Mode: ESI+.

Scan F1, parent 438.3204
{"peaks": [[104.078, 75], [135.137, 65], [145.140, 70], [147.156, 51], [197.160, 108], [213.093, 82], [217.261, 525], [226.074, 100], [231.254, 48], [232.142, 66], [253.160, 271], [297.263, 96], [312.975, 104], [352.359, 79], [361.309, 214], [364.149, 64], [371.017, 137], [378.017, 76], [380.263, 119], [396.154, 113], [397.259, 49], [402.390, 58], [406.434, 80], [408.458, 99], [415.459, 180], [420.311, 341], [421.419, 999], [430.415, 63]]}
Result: Best ion formula, uncertain: C25H44NO5+. Much of the strong signal is not assigned to this ion. Retention 11.1 min.

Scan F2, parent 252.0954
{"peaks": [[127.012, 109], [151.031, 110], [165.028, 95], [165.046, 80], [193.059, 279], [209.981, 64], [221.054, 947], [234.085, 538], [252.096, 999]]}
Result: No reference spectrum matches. No formula scored well. Neutral losses: H2O to 234.085, CH5N to 221.054. Retention 8.9 min.

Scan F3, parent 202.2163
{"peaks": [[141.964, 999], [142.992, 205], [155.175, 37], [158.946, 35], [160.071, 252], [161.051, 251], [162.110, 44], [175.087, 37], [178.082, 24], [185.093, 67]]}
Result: Best ion formula, uncertain: C12H28NO+. Much of the strong signal is not assigned to this ion. Retention 9.8 min.

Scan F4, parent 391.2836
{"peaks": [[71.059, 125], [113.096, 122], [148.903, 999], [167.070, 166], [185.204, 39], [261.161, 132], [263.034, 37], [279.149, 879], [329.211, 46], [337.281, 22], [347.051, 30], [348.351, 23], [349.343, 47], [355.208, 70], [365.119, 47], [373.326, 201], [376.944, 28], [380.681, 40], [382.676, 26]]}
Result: Best ion formula, uncertain: C24H39O4+. Much of the strong signal is not assigned to this ion. Retention 11.1 min.

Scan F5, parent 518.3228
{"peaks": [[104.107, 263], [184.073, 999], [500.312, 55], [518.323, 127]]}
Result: C26H49NO7P+; most likely C26H48NO7P as [M+H]+. No structure assigned. Likely class: Glycerophospholipids. Retention 8.1 min.
Peak assignments: 104.107 = C5H14NO+ | 184.073 = C5H15NO4P+ | 500.312 = C26H47NO6P+ (loss of H2O) | 518.323 = precursor

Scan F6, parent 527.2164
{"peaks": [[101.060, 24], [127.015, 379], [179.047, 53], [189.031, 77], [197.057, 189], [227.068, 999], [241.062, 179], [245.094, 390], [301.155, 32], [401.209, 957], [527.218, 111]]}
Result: C22H41O10P2+; most likely C22H40O10P2 as [M+H]+. No structure assigned. Retention 8.9 min.
Peak assignments: 127.015 = C2H8O4P+ | 179.047 = C6H12O4P+ | 189.031 = C7H10O4P+ | 197.057 = C6H14O5P+ | 227.068 = C7H16O6P+ | 241.062 = C11H14O4P+ | 245.094 = C11H18O4P+ | 401.209 = C20H34O6P+ | 527.218 = precursor
Structure candidates for C22H40O10P2 [M+H]+, most likely first: COP(=O)(OC)OCC(CO)(CO)COP(=O)(OC)Oc1ccc(C(C)(C)C)cc1C(C)(C)C (in silico), p=0.14 | not listed, p=0.86

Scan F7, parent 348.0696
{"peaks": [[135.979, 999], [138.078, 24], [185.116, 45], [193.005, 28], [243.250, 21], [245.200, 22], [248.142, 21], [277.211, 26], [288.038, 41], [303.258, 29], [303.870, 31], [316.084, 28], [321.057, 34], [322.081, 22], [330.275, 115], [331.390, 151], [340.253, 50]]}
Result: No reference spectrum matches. No formula scored well. Retention 7.9 min.

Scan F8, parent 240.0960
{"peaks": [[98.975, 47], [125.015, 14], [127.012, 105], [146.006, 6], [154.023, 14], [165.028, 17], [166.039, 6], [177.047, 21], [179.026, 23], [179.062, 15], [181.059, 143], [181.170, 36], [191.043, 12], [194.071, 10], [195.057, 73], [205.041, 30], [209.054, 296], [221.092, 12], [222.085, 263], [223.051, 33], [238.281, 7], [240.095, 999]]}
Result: Best ion formula, uncertain: C13H17ClNO+. What was isolated is the M+2 isotope of that ion. Retention 9.6 min.

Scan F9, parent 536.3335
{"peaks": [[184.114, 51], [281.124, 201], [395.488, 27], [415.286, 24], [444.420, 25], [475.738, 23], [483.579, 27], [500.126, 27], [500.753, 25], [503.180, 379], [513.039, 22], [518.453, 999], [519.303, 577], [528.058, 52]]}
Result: Best ion formula, uncertain: C26H51NO8P+. This ion alone may not settle the call. Much of the strong signal is not assigned to this ion. Retention 8.1 min.

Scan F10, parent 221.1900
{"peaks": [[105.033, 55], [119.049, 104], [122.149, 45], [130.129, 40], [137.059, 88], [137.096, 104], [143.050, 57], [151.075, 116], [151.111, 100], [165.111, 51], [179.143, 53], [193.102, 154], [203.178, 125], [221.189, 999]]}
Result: Best ion formula, uncertain: C15H25O+. Retention 9.7 min.

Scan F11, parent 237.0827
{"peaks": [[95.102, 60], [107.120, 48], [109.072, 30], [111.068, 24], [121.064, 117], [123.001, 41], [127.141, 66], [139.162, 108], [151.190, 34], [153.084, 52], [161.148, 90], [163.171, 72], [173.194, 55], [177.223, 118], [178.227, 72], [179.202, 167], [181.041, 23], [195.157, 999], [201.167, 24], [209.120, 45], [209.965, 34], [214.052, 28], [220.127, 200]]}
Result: Likely calcium adduct ion: CaC8H21O3S+. This scan alone may not settle the call. Retention 10.4 min.

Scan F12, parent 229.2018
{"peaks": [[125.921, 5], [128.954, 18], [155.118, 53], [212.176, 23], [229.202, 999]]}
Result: C11H25N4O+; most likely C11H24N4O as [M+H]+. No structure assigned. Retention 10.4 min.
Peak assignments: 155.118 = C8H15N2O+ (loss of C3H10N2) | 212.176 = C11H22N3O+ (loss of NH3) | 229.202 = precursor

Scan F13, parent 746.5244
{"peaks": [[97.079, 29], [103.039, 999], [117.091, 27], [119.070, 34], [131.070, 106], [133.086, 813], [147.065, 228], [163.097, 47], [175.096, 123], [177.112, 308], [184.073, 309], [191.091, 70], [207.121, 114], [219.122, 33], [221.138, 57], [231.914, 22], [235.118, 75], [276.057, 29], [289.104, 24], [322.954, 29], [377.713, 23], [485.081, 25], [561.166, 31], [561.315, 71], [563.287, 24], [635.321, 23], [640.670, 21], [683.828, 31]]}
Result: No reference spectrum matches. No formula scored well. Small ions: 133.086 C6H13O3+, 103.039 C4H7O3+. Retention 11.9 min.

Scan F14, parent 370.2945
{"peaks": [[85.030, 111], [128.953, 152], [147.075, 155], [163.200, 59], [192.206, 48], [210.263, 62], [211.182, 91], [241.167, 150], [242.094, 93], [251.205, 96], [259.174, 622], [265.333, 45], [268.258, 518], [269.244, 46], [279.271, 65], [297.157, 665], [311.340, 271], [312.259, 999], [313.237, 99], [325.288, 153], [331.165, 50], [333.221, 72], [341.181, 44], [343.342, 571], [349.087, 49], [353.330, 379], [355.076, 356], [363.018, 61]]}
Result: Best ion formula, uncertain: C21H40NO4+. Much of the strong signal is not assigned to this ion. Retention 11.2 min.

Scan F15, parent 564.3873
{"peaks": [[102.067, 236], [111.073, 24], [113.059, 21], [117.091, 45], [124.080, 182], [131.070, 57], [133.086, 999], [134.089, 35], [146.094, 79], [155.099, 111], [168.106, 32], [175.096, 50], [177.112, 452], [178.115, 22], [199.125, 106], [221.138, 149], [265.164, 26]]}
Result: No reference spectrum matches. No formula scored well. Small ions: 133.086 C6H13O3+, 131.070 C6H11O3+. Retention 13.4 min.

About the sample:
Organism: Papio anubis
Instrument: LTQ Orbitrap Velos (Thermo Scientific)
Run details: material: fetal cardiac tissue
Title: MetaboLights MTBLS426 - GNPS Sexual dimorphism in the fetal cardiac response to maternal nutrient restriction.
